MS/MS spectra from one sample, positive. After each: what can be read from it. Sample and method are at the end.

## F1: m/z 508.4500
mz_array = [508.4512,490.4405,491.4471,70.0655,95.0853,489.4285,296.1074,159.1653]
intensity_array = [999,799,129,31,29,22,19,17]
label = ["precursor","C35H56N+ (loss of H2O)","C35H57N+•","","","","",""]
[M+H]+ of C35H57NO; best candidate, uncertain: CC(C)CCCC(C)C1CCC2C3CCC4CC(NCC(O)c5ccccc5)CCC4(C)C3CCC12C. tR 7.6 min.
Chance of each structure for C35H57NO [M+H]+: 56% CC(C)CCCC(C)C1CCC2C3CCC4CC(NCC(O)c5ccccc5)CCC4(C)C3CCC12C | 44% other

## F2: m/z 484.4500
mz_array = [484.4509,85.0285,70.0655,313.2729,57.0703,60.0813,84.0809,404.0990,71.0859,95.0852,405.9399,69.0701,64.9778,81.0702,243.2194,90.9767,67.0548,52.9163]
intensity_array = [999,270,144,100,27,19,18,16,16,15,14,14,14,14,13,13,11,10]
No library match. No confident formula. By mass alone: 95.0852 C7H11+, 85.0285 C4H5O2+, 84.0809 C5H10N+, 81.0702 C6H9+, 71.0859 C5H11+, 70.0655 C4H8N+, 69.0701 C5H9+, 60.0813 C3H10N+, 57.0703 C4H9+. Commonly read as 85.0285 (the acylcarnitine marker), 70.0655 (proline immonium), though other structures fit. tR 7.7 min.

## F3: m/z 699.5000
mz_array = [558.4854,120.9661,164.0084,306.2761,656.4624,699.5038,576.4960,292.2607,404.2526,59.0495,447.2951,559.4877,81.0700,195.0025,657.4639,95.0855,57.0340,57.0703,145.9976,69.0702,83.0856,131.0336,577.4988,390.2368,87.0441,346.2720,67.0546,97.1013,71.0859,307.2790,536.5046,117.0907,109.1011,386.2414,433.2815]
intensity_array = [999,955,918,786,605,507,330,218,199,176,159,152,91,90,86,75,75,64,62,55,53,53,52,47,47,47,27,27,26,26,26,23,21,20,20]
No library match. No confident formula. By mass alone: 95.0855 C7H11+, 83.0856 C6H11+, 81.0700 C6H9+, 69.0702 C5H9+, 59.0495 C3H7O+, 57.0703 C4H9+, 57.0340 C3H5O+. tR 7.7 min.

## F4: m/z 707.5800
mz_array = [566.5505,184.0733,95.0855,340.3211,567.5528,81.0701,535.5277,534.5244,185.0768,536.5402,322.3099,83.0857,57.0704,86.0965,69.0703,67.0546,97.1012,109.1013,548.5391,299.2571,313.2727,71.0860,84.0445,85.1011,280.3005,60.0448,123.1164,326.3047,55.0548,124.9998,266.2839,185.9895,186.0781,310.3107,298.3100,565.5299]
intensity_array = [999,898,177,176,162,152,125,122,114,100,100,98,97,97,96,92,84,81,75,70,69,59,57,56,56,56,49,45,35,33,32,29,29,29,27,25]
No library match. No confident formula. By mass alone: 109.1013 C8H13+, 97.1012 C7H13+, 95.0855 C7H11+, 86.0965 C5H12N+, 85.1011 C6H13+, 84.0445 C4H6NO+, 83.0857 C6H11+, 81.0701 C6H9+, 71.0860 C5H11+, 69.0703 C5H9+, 67.0546 C5H7+, 60.0448 C2H6NO+, 57.0704 C4H9+. tR 7.7 min.

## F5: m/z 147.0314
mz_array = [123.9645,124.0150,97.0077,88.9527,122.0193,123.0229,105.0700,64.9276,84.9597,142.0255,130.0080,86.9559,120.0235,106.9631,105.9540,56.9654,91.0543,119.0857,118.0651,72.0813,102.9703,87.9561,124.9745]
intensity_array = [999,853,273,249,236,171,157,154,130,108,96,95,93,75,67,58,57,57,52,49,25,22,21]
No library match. No confident formula. tR 8.2 min.

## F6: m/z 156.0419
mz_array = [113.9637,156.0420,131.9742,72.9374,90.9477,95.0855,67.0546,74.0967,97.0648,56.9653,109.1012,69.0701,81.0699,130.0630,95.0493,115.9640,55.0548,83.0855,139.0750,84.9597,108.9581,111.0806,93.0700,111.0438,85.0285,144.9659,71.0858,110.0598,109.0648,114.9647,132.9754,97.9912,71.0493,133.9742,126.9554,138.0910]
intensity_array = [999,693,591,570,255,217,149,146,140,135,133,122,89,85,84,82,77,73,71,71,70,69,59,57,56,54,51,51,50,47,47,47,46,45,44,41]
Ion formula probably C5H11KNO2+. This ion alone may not settle the call. Much of the strong signal is not assigned to this ion. tR 8.5 min.

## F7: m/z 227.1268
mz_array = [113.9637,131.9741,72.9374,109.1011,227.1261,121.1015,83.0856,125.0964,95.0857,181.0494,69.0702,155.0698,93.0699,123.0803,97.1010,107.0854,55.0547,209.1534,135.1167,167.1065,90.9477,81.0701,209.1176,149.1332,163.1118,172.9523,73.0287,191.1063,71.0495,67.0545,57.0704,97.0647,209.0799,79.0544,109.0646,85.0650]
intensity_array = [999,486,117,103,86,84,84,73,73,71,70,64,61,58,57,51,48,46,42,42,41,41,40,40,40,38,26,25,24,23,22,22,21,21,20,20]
Ion formula probably C12H19O4+. This scan alone may not settle the call. Much of the strong signal is not assigned to this ion. tR 9.0 min.

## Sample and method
Species: Homo sapiens
Instrument: Q Exactive
Study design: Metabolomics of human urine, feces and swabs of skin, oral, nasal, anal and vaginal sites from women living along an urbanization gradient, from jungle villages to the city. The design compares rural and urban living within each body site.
Material: anal region
Extract: ethanol-water (9:1)
Method: C18 positive ESI, Q Exactive
Clinical group: healthy
Study: Amerindians UrbanizationGradient
Tags: feces, urine, skin, urban
Accession: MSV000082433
